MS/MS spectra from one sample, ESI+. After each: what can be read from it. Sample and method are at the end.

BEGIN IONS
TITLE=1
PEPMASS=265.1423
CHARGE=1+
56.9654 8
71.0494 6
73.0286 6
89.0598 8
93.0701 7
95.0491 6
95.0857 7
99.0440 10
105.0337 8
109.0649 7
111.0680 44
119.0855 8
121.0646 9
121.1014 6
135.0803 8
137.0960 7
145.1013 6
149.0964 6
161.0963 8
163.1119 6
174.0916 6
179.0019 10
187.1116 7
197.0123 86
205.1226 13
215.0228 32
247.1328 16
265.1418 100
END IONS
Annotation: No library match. No confident formula. Precursor loses H2O to 247.1328, C2H4O2 to 205.1226. Low-mass fragments fit 163.1119 C11H15O+, 149.0964 C10H13O+, 145.1013 C11H13+, 137.0960 C9H13O+, 135.0803 C9H11O+, 121.1014 C9H13+, 119.0855 C9H11+, 109.0649 C7H9O+, 99.0440 C5H7O2+, 95.0857 C7H11+, 95.0491 C6H7O+, 93.0701 C7H9+, 89.0598 C4H9O2+, 73.0286 C3H5O2+, 71.0494 C4H7O+. It comes off at 3.6 min.

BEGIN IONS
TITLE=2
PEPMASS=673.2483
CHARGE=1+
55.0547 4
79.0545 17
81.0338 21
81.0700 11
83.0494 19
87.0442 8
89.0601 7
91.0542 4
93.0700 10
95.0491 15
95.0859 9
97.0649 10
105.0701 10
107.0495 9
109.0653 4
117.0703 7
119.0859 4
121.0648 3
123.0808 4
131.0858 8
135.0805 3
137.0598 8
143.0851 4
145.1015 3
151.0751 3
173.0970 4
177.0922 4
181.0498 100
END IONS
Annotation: Best ion formula, uncertain: C34H41O14+. The call may need more than this one scan. It comes off at 3.7 min.
Peak assignments: 79.0545 C6H7+; 81.0338 C5H5O+; 81.0700 C6H9+; 83.0494 C5H7O+; 87.0442 C4H7O2+; 89.0601 C4H9O2+; 91.0542 C7H7+; 93.0700 C7H9+; 95.0491 C6H7O+; 95.0859 C7H11+; 97.0649 C6H9O+; 105.0701 C8H9+; 107.0495 C7H7O+; 117.0703 C9H9+; 119.0859 C9H11+; 131.0858 C10H11+; 137.0598 C8H9O2+; 181.0498 C9H9O4+

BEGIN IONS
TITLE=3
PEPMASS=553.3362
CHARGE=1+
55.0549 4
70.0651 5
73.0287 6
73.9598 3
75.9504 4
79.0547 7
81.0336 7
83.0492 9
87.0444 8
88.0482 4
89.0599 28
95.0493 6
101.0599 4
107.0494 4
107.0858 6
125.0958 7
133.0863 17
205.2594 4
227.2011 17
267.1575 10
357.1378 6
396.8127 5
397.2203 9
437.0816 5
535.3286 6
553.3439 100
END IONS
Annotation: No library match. No confident formula. Low-mass fragments fit 133.0863 C6H13O3+, 107.0858 C8H11+, 107.0494 C7H7O+, 101.0599 C5H9O2+, 95.0493 C6H7O+, 89.0599 C4H9O2+, 87.0444 C4H7O2+, 83.0492 C5H7O+, 81.0336 C5H5O+, 79.0547 C6H7+, 73.0287 C3H5O2+, 70.0651 C4H8N+, 55.0549 C4H7+. It comes off at 3.7 min.

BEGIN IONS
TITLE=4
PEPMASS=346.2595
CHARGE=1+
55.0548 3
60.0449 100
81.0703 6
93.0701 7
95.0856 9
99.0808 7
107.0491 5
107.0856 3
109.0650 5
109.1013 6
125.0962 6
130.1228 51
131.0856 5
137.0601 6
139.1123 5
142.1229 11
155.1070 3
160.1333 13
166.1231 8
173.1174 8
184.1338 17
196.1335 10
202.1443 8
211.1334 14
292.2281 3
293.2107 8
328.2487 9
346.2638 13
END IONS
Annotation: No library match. Formula candidates: C18H36NO5+ (90% of fragment height). Top candidate: [M+H]+ of C18H35NO5. Under C18H36NO5+: main product ions: 328.2487 C18H34NO4+, 293.2107 C18H29O3+, 202.1443 C10H20NO3+, 184.1338 C10H18NO2+, 173.1174 C9H17O3+, 166.1231 C10H16NO+, 160.1333 C8H18NO2+, 142.1229 C8H16NO+, 139.1123 C9H15O+, 137.0601 C8H9O2+, 131.0856 C10H11+, 130.1228 C7H16NO+, 125.0962 C8H13O+, 109.1013 C8H13+, 109.0650 C7H9O+, 107.0491 C7H7O+, 99.0808 C6H11O+, 95.0856 C7H11+, 93.0701 C7H9+, 81.0703 C6H9+, 60.0449 C2H6NO+. It comes off at 3.7 min.

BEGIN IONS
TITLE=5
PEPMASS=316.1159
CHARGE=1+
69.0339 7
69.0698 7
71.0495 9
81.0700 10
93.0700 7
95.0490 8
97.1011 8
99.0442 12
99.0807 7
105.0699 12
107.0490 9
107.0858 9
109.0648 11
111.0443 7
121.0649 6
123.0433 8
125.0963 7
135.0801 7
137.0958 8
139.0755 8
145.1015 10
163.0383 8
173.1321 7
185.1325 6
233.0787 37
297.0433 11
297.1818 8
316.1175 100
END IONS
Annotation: Best ion formula, uncertain: C15H19NNaO5+. This ion alone may not settle the call. It comes off at 3.7 min.
Peak assignments: 69.0339 C4H5O+; 69.0698 C5H9+; 71.0495 C4H7O+; 81.0700 C6H9+; 93.0700 C7H9+; 95.0490 C6H7O+; 97.1011 C7H13+; 99.0442 C5H7O2+; 99.0807 C6H11O+; 105.0699 C8H9+; 107.0490 C7H7O+; 107.0858 C8H11+; 109.0648 C7H9O+; 111.0443 C6H7O2+; 121.0649 C8H9O+; 123.0433 C7H7O2+; 125.0963 C8H13O+; 135.0801 C9H11O+; 137.0958 C9H13O+; 139.0755 C8H11O2+; 145.1015 C11H13+; 163.0383 C9H7O3+; 173.1321 C13H17+; 185.1325 C14H17+; 233.0787 C11H14NaO4+; 316.1175 C15H19NNaO5+ (precursor)

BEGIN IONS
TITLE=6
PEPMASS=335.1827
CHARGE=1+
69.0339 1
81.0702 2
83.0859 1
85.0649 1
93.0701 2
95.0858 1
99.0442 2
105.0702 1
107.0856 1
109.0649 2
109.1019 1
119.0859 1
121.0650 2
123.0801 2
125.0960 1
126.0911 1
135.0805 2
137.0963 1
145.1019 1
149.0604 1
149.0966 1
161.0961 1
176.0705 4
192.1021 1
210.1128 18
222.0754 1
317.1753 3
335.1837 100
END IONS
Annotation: Ion C17H28NaO5+, likely [M+Na]+ of C17H28O5; structure open. It comes off at 3.8 min.

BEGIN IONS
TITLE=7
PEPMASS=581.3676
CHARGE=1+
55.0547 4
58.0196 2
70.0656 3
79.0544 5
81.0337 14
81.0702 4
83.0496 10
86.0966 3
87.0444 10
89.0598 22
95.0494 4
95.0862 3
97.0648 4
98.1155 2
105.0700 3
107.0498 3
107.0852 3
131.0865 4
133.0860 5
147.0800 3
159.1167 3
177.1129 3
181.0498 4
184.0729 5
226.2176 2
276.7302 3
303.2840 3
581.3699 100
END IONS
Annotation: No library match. No confident formula. Low-mass fragments fit 159.1167 C12H15+, 133.0860 C6H13O3+, 107.0852 C8H11+, 107.0498 C7H7O+, 105.0700 C8H9+, 97.0648 C6H9O+, 95.0862 C7H11+, 95.0494 C6H7O+, 89.0598 C4H9O2+, 87.0444 C4H7O2+, 86.0966 C5H12N+, 83.0496 C5H7O+, 81.0702 C6H9+, 81.0337 C5H5O+, 79.0544 C6H7+, 70.0656 C4H8N+, 55.0547 C4H7+. It comes off at 3.8 min.

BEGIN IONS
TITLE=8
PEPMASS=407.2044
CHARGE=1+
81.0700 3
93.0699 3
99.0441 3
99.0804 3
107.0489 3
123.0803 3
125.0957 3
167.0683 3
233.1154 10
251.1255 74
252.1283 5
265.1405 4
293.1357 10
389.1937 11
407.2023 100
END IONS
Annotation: Ion C20H32NaO7+, likely [M+Na]+ of C20H32O7; structure open. A better scan would help confirm this. It comes off at 3.8 min.
Peak assignments: 107.0489 C7H7O+; 167.0683 C7H12NaO3+; 233.1154 C12H18NaO3+; 251.1255 C12H20NaO4+; 265.1405 C13H22NaO4+; 293.1357 C14H22NaO5+; 389.1937 C20H30NaO6+; 407.2023 C20H32NaO7+ (precursor)

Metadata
Organism: Homo sapiens
Instrument: Q Exactive
Study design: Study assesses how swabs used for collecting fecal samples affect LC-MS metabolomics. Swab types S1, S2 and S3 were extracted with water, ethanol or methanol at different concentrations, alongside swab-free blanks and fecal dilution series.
Sample metadata: extract: 50% methanol; swab type: S2; material: feces; method: C18 RP-UHPLC Q Exactive positive
Study: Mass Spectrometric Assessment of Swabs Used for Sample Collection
Tags: Swab, metabolomics, GNPS, feces
